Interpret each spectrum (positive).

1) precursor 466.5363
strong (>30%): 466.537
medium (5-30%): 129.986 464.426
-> Tentative composition C32H68N+. A better scan would help confirm this. Retention time: 574 s.

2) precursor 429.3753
strong (>30%): 429.375 [C29H49O2+ precursor]
medium (5-30%): 90.976 95.085 [C7H11+] 109.103 133.100 [C10H13+] 147.117 [C11H15+] 157.102 [C12H13+] 158.964 159.118 [C12H15+] 161.098 [C11H13O+] 163.110 [C11H15O+] 163.148 [C12H19+] 175.113 [C12H15O+] 226.952 393.351 [C29H45+ (2 H2O lost)] 411.365 [C29H47O+ (H2O lost)] 412.370 427.341
-> C29H49O2+; most likely C29H48O2 as [M+H]+. No structure assigned. Likely class: Steroids and steroid derivatives. (p = 0.88). Retention time: 567 s.
Structure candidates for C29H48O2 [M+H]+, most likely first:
- CCC(CCC(C)C1CCC2C3C(=O)C=C4CC(O)CCC4(C)C3CCC12C)C(C)C: 38%
- 6alpha-hydroxystigmast-4-en-3-one, CCC(CCC(C)C1CCC2C3CC(O)C4=CC(=O)CCC4(C)C3CCC12C)C(C)C: 9%
- CCC(CCC(C)C1CCC2C3C(C=O)=C4CC(O)CCC4(C)C3CCC12C)C(C)C: 8%
- CC(=O)C1C=C2CC(O)CCC2(C)C2CCC3(C)C(C(C)CCCC(C)C)CCC3C12: 4%
- not listed: 41%

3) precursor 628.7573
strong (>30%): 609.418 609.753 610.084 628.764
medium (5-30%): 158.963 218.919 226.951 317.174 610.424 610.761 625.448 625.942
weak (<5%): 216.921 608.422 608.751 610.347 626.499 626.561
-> Reads as inorganic or metal-containing ion. A better scan would help confirm this. (p = 0.67). Retention time: 634 s.

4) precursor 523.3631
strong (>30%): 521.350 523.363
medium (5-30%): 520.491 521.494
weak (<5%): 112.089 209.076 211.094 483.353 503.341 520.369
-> Tentative composition C28H52NaO7+. A better scan would help confirm this. Retention time: 516 s.

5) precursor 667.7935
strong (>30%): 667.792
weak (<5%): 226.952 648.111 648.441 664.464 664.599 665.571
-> Reads as inorganic or metal-containing ion. A better scan would help confirm this. (p = 0.76). Retention time: 673 s.

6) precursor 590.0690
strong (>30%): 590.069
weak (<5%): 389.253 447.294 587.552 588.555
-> Reads as inorganic or metal-containing ion. A better scan would help confirm this. (p = 0.78). Retention time: 616 s.

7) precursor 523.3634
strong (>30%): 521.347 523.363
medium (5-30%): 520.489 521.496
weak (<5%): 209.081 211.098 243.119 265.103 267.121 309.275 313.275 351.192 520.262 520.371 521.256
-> Tentative composition C28H52NaO7+. A better scan would help confirm this. Retention time: 514 s.

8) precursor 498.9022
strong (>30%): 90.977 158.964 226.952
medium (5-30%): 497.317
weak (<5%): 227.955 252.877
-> Probably not a sample metabolite as such: salt cluster ion, C7H3O10F6Na6+. (p = 0.96). Retention time: 636 s.

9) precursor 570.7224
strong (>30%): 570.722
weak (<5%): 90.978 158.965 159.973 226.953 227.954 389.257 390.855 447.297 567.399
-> Reads as inorganic or metal-containing ion. (p = 0.80). Retention time: 601 s.

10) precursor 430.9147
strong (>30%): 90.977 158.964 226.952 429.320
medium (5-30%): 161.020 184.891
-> Probably not a sample metabolite as such: salt cluster ion, C6H6O12Na7+. (p = 0.84). Retention time: 616 s.

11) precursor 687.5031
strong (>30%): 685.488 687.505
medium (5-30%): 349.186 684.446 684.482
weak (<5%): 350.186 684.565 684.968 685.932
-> Tentative formulas, best first: C38H71O10+, score 0.09. Retention time: 517 s.

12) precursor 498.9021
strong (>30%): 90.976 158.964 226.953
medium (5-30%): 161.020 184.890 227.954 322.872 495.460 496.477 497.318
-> Probably not a sample metabolite as such: salt cluster ion, C7H3O10F6Na6+. (p = 0.96). Retention time: 584 s.

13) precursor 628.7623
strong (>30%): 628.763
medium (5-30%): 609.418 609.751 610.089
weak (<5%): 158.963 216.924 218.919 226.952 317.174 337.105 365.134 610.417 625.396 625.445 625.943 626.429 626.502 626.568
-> Reads as inorganic or metal-containing ion. A better scan would help confirm this. (p = 0.78). Retention time: 636 s.

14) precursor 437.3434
strong (>30%): 437.344 [C30H45O2+ precursor]
weak (<5%): 135.118 [C10H15+] 161.132 [C12H17+] 419.330 [C30H43O+ (H2O lost)] 435.282
-> Tentative composition C30H45O2+. (p = 0.62). Retention time: 531 s.

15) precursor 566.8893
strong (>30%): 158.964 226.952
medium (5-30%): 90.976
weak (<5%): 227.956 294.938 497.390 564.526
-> Reads as inorganic or metal-containing ion. (p = 0.80). Retention time: 664 s.

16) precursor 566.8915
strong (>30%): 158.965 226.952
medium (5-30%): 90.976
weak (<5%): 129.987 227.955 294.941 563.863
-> Reads as inorganic or metal-containing ion. (p = 0.80). Retention time: 667 s.

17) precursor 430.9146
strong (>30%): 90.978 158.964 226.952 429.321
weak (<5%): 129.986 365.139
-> Probably not a sample metabolite as such: salt cluster ion, C6H6O12Na7+. (p = 0.84). Retention time: 649 s.

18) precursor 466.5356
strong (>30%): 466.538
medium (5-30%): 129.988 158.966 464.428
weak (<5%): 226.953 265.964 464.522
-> Reads as inorganic or metal-containing ion. (p = 0.80). Retention time: 672 s.

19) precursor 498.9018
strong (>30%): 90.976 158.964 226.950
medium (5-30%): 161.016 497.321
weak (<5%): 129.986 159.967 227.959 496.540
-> Probably not a sample metabolite as such: salt cluster ion, C7H3O10F6Na6+. (p = 0.96). Retention time: 654 s.

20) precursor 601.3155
strong (>30%): 315.099 601.316 [C28H51NaO10P+ precursor]
medium (5-30%): 179.069 259.036 316.102 471.180 [C20H33NaO9P+] 499.247 527.242 [C24H41NaO9P+ (C4H10O lost)] 545.252 [C24H43NaO10P+ (C4H8 lost)]
weak (<5%): 177.029 443.184 445.199 472.182 500.250 501.262 528.245 546.255 599.418
-> C28H51NaO10P+; most likely C28H51O10P as [M+Na]+. No structure assigned. A better scan would help confirm this. (p = 0.75). Retention time: 493 s.

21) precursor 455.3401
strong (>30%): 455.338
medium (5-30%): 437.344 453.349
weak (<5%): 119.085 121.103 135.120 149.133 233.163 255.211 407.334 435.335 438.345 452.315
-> Neutral losses: HF to 435.335, CH4S to 407.334. By mass alone: 121.103 C9H13+. Retention time: 507 s.

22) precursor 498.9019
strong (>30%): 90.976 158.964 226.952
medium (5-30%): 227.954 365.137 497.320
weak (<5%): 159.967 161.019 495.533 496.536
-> Probably not a sample metabolite as such: salt cluster ion, C7H3O10F6Na6+. (p = 0.96). Retention time: 657 s.

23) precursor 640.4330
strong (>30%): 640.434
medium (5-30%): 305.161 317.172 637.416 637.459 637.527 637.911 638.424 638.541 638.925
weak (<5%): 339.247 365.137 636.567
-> Tentative formulas, best first: C35H63NO7P+, score 0.14. Retention time: 525 s.

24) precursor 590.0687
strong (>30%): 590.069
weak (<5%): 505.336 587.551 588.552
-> Reads as inorganic or metal-containing ion. A better scan would help confirm this. (p = 0.78). Retention time: 617 s.

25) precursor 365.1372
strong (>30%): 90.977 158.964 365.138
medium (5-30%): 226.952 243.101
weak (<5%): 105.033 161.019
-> Tentative composition C20H22NaO5+. A better scan would help confirm this. Some main peaks are unassigned, so the spectrum may be mixed. Retention time: 623 s.

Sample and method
Sample origin: Homo sapiens
MS platform: impact
Preparation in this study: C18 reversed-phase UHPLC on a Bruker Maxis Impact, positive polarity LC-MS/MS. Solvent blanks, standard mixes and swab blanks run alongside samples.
Material: Stool
Method: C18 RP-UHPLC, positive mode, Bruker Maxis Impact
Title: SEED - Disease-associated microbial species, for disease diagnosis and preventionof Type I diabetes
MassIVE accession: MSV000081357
